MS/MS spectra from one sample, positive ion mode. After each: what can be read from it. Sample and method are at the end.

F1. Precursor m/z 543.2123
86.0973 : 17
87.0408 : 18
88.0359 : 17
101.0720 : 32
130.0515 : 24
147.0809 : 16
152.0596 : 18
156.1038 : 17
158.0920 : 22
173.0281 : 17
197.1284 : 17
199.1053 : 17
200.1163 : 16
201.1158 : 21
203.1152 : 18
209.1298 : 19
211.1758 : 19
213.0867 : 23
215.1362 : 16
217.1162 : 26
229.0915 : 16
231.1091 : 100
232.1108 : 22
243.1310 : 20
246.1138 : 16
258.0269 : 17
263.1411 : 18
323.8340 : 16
Small ions: 101.0720 C4H9N2O+, 86.0973 C5H12N+. No confident formula. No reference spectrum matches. tR 160 s.

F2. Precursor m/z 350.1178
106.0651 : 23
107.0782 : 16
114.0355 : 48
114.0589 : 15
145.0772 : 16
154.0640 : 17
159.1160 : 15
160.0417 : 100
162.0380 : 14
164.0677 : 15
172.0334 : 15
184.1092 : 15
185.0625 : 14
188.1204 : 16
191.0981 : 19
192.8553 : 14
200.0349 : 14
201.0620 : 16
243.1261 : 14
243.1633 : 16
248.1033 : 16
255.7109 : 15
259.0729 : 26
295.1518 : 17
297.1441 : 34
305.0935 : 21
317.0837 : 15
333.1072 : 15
Small ions: 106.0651 C7H8N+. No confident formula. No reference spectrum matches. tR 245 s.

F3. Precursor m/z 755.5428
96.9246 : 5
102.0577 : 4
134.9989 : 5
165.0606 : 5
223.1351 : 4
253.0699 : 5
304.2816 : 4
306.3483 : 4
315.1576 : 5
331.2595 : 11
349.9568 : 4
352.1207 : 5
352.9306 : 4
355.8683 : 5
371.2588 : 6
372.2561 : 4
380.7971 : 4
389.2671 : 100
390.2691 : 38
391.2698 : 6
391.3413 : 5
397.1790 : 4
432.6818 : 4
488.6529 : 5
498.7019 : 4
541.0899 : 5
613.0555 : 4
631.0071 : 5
Tentative composition C46H75O8+. (p = 0.61). tR 358 s.
Peak assignments: 397.1790: C27H25O3+; 391.3413: C22H47O5+; 389.2671: C24H37O4+; 371.2588: C24H35O3+; 315.1576: C19H23O4+; 253.0699: C12H13O6+

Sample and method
Sample origin: Porites
Acquired on: maXis
Study design: Coral (Porites) samples were collected to allow 3D visualization of the coral metabolome.
Run details: material: coral tissue
Dataset: 3D Coral Metabolomics
Repository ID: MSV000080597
